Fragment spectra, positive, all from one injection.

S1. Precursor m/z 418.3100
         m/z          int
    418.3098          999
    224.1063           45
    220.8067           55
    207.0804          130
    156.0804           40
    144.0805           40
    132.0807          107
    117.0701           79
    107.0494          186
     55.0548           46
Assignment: Candidate ion formulas, none certain: C29H40NO+, score 0.75. The first would be C29H39NO as [M+H]+. Under C29H40NO+: main product ions: 224.1063 C15H14NO+, 207.0804 C15H11O+, 156.0804 C11H10N+, 144.0805 C10H10N+, 132.0807 C9H10N+, 117.0701 C9H9+, 107.0494 C7H7O+, 55.0548 C4H7+. Elutes at 5.2 min.

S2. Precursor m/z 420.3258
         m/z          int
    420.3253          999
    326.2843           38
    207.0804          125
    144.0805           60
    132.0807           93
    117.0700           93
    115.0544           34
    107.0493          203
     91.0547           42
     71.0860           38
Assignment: Ion formula probably C29H42NO+. Estimated probability 0.60. Elutes at 5.4 min.
Fragment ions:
- 71.0860: C5H11+
- 91.0547: C7H7+
- 107.0493: C7H7O+
- 115.0544: C9H7+
- 117.0700: C9H9+
- 132.0807: C9H10N+
- 144.0805: C10H10N+
- 207.0804: C15H11O+
- 326.2843: C23H36N+ (loss of C6H6O)
- 420.3253: precursor

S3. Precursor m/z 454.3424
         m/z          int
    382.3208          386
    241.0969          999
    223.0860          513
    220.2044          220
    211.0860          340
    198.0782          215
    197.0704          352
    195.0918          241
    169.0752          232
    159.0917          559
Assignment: Ion formula probably C28H44N3O2+. Estimated probability 0.58. Elutes at 5.3 min.
Fragment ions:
- 159.0917: C10H11N2+
- 169.0752: C11H9N2+
- 195.0918: C13H11N2+
- 197.0704: C12H9N2O+
- 198.0782: C12H10N2O+•
- 211.0860: C13H11N2O+
- 223.0860: C14H11N2O+
- 241.0969: C14H13N2O2+
- 382.3208: C25H40N3+ (loss of C3H4O2)

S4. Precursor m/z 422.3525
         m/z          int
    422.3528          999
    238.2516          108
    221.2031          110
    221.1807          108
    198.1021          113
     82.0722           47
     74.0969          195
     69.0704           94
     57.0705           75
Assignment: By mass alone: 74.0969 C4H12N+, 69.0704 C5H9+. Elutes at 5.6 min.

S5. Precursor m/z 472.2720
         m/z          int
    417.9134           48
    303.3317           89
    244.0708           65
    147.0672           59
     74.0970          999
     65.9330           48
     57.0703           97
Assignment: By mass alone: 74.0970 C4H12N+, 57.0703 C4H9+. Elutes at 5.5 min.

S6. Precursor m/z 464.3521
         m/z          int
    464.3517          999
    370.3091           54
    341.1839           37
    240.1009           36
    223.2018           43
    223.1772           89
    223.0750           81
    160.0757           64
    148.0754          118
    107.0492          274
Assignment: By mass alone: 148.0754 C9H10NO+, 107.0492 C7H7O+. Elutes at 5.4 min.

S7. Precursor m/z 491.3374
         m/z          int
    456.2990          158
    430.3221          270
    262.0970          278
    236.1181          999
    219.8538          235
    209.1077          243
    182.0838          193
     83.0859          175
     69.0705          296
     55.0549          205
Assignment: Candidate ion formulas, none certain: C30H43N4O2+, score 0.72. Under C30H43N4O2+: fragment formulas: 430.3221 C29H40N3+, 262.0970 C16H12N3O+, 236.1181 C15H14N3+, 209.1077 C14H13N2+, 83.0859 C6H11+, 69.0705 C5H9+, 55.0549 C4H7+. Elutes at 4.7 min.

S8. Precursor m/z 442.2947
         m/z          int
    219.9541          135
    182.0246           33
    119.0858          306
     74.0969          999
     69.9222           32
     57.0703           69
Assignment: Candidate ion formulas, none certain: C27H40NO4+, score 0.85. The first would be C27H39NO4 as [M+H]+. Under C27H40NO4+: peaks explained: 119.0858 C9H11+, 74.0969 C4H12N+, 57.0703 C4H9+. Elutes at 5.7 min.

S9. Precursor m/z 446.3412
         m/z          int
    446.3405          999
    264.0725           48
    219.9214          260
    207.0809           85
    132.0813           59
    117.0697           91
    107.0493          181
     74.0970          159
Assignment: By mass alone: 132.0813 C9H10N+, 117.0697 C9H9+, 107.0493 C7H7O+, 74.0970 C4H12N+. Elutes at 5.4 min.

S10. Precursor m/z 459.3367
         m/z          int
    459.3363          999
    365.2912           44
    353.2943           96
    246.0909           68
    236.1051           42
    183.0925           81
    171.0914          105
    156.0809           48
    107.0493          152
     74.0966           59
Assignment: Ion formula probably C31H43N2O+. Estimated probability 0.68. Elutes at 5.4 min.
Fragment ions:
- 74.0966: C4H12N+
- 107.0493: C7H7O+
- 156.0809: C11H10N+
- 171.0914: C11H11N2+
- 183.0925: C12H11N2+
- 246.0909: C17H12NO+
- 353.2943: C24H37N2+
- 459.3363: precursor

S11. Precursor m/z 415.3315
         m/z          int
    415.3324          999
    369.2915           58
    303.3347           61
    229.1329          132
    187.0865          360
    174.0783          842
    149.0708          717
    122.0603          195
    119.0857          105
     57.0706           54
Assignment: Ion formula probably C26H43N2O2+. Estimated probability 0.52. Elutes at 5.5 min.
Fragment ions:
- 57.0706: C4H9+
- 119.0857: C9H11+
- 122.0603: C7H8NO+
- 149.0708: C8H9N2O+
- 174.0783: C10H10N2O+•
- 187.0865: C11H11N2O+
- 229.1329: C14H17N2O+
- 415.3324: precursor

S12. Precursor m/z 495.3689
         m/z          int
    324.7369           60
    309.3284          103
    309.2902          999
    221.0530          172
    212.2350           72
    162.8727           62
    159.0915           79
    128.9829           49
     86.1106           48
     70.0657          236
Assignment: By mass alone: 159.0915 C10H11N2+, 70.0657 C4H8N+. Often a marker: 70.0657 (proline immonium); isomers are possible. Elutes at 5.3 min.

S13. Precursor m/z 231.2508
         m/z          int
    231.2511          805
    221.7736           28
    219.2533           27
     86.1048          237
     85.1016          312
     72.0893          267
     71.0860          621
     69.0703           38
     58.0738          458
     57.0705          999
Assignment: Ion formula C14H32NO+; adduct and structure open. The selected precursor is its M+1 isotope peak. Estimated probability 0.98. Elutes at 4.5 min.

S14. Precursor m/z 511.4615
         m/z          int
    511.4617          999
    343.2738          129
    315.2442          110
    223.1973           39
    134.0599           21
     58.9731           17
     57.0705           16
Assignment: Ion formula probably C34H59N2O+. Estimated probability 0.88. Elutes at 5.8 min.
Fragment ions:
- 57.0705: C4H9+
- 134.0599: C8H8NO+
- 315.2442: C20H31N2O+
- 343.2738: C22H35N2O+
- 511.4617: precursor

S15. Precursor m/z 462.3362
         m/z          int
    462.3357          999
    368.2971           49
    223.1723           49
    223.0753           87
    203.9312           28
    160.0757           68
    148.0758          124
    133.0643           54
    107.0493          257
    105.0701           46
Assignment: Candidate ion formulas, none certain: C31H44NO2+, score 0.59. Under C31H44NO2+: fragments: 223.0753 C15H11O2+, 160.0757 C10H10NO+, 148.0758 C9H10NO+, 133.0643 C9H9O+, 107.0493 C7H7O+, 105.0701 C8H9+. Elutes at 5.3 min.

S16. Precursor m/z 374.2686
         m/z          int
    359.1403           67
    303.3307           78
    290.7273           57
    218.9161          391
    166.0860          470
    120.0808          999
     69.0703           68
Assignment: C23H36NO3+; most likely C23H35NO3 as [M+H]+. No structure assigned. Class: Carboxylic acids and derivatives. Estimated probability 0.84. Elutes at 5.8 min.
Fragment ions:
- 69.0703: C5H9+
- 120.0808: C8H10N+
- 166.0860: C9H12NO2+

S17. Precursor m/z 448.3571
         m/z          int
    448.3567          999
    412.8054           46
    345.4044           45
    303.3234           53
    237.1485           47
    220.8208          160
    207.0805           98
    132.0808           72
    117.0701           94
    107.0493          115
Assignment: By mass alone: 132.0808 C9H10N+, 117.0701 C9H9+, 107.0493 C7H7O+. Elutes at 5.5 min.

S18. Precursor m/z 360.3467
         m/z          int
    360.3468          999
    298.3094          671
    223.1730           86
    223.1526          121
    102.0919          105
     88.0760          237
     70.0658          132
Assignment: C21H46NO3+; most likely C21H45NO3 as [M+H]+. No structure assigned. Elutes at 4.7 min.

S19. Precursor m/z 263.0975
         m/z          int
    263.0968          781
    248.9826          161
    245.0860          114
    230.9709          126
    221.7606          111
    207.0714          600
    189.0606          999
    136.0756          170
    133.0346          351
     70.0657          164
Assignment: By mass alone: 136.0756 C8H10NO+. Often a marker: 136.0756 (tyrosine immonium); isomers are possible. Elutes at 0.3 min.

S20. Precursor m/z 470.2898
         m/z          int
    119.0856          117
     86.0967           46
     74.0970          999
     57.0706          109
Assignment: Candidate ion formulas, none certain: C28H40NO5+, score 0.80. The first would be C28H39NO5 as [M+H]+. Under C28H40NO5+: peaks explained: 119.0856 C9H11+, 86.0967 C5H12N+, 74.0970 C4H12N+, 57.0706 C4H9+. Elutes at 5.6 min.

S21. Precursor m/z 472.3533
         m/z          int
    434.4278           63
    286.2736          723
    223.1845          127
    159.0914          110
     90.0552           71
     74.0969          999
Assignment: Candidate ion formulas, none certain: C28H46N3O3+, score 0.63. The first would be C28H45N3O3 as [M+H]+. Under C28H46N3O3+: fragments: 286.2736 C17H36NO2+, 159.0914 C10H11N2+, 90.0552 C3H8NO2+, 74.0969 C4H12N+. Elutes at 5.2 min.

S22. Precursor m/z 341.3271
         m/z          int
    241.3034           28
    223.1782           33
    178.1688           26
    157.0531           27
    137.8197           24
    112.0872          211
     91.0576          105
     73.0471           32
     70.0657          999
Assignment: By mass alone: 112.0872 C5H10N3+, 70.0657 C4H8N+. Often a marker: 70.0657 (proline immonium); isomers are possible. Candidate ion formulas, none certain: C19H41N4O+, score 0.24. Elutes at 4.5 min.

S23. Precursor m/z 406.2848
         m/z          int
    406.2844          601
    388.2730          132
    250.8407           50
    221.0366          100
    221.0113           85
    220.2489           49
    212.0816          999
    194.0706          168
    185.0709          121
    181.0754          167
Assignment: Ion formula probably C26H36N3O+. Estimated probability 0.76. Elutes at 5.2 min.
Fragment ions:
- 181.0754: C12H9N2+
- 185.0709: C11H9N2O+
- 194.0706: C12H8N3+
- 212.0816: C12H10N3O+
- 406.2844: precursor

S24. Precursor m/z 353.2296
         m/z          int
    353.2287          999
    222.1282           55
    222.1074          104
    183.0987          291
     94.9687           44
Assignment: Ion formula probably C18H34NaO5+. Estimated probability 0.64. Elutes at 5.6 min.
Fragment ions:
- 183.0987: C8H16NaO3+
- 353.2287: precursor

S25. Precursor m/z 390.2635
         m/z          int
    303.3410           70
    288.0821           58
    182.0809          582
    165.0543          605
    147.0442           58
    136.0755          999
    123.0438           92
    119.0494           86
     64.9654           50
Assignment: Tentatively the lipid FA 14:1 amide of tyrosine (C23H35NO4, [M+H]+). Estimated probability 0.66. Elutes at 5.5 min.
Fragment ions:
- 119.0494: C8H7O+
- 123.0438: C7H7O2+
- 136.0755: C8H10NO+
- 147.0442: C9H7O2+
- 165.0543: C9H9O3+
- 182.0809: C9H12NO3+

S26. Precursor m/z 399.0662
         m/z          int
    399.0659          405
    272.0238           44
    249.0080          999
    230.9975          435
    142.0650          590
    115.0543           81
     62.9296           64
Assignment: By mass alone: 142.0650 C10H8N+, 115.0543 C9H7+. Elutes at 4.2 min.

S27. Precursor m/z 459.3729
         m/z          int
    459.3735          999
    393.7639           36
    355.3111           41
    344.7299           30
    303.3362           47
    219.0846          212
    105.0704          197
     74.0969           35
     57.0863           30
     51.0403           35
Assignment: By mass alone: 105.0704 C8H9+, 74.0969 C4H12N+. Elutes at 5.6 min.

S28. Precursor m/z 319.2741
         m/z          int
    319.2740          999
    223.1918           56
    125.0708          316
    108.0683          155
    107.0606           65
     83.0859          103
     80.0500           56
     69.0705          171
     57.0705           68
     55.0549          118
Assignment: Ion formula probably C20H35N2O+. Estimated probability 0.85. Elutes at 5.6 min.
Fragment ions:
- 55.0549: C4H7+
- 57.0705: C4H9+
- 69.0705: C5H9+
- 80.0500: C5H6N+
- 83.0859: C6H11+
- 107.0606: C6H7N2+
- 108.0683: C6H8N2+•
- 125.0708: C6H9N2O+
- 319.2740: precursor
Structure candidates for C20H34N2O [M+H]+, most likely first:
- 11% 5-(3-octylcyclohexyl)oxybenzene-1,3-diamine, CCCCCCCCC1CCCC(Oc2cc(N)cc(N)c2)C1
- 89% something else

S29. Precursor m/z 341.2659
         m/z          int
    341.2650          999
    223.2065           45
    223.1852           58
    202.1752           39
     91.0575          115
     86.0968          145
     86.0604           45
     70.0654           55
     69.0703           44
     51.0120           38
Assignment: By mass alone: 86.0968 C5H12N+, 86.0604 C4H8NO+, 70.0654 C4H8N+, 69.0703 C5H9+. Often a marker: 86.0968 (leucine or isoleucine immonium), 70.0654 (proline immonium); isomers are possible. Elutes at 5.8 min.

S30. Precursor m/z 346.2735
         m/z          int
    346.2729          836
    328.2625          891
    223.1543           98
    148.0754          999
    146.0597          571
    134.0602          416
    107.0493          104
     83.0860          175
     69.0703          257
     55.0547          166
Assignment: C22H36NO2+; most likely C22H35NO2 as [M+H]+. No structure assigned. Estimated probability 0.82. Elutes at 4.6 min.
Fragment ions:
- 55.0547: C4H7+
- 69.0703: C5H9+
- 83.0860: C6H11+
- 107.0493: C7H7O+
- 134.0602: C8H8NO+
- 146.0597: C9H8NO+
- 148.0754: C9H10NO+
- 346.2729: precursor

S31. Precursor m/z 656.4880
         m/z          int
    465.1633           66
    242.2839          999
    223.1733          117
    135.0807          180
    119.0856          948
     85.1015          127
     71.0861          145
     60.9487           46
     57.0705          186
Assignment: Candidate ion formulas, none certain: C40H66NO6+, score 0.75. Under C40H66NO6+: assigned ions: 242.2839 C16H36N+, 135.0807 C9H11O+, 119.0856 C9H11+, 85.1015 C6H13+, 71.0861 C5H11+, 57.0705 C4H9+. Elutes at 5.0 min.

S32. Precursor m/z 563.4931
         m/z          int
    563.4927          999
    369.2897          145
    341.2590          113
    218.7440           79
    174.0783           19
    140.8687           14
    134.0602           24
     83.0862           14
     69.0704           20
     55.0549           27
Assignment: By mass alone: 69.0704 C5H9+. Elutes at 5.8 min.

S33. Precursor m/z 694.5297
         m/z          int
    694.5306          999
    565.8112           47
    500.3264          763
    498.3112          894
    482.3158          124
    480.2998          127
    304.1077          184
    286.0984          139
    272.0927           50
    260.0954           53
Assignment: Candidate ion formulas, none certain: C46H68N3O2+, score 0.35. Elutes at 5.8 min.

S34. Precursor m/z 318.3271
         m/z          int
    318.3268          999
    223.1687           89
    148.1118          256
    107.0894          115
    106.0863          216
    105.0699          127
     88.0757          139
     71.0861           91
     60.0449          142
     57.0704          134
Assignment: By mass alone: 106.0863 C4H12NO2+, 105.0699 C8H9+, 88.0757 C4H10NO+, 71.0861 C5H11+, 60.0449 C2H6NO+, 57.0704 C4H9+. Elutes at 4.4 min.

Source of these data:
Organism: Pseudomonas donghuensis
Acquired on: Q Exactive HF
Sample metadata: strain: SVBP6; genotype: wild type
Study: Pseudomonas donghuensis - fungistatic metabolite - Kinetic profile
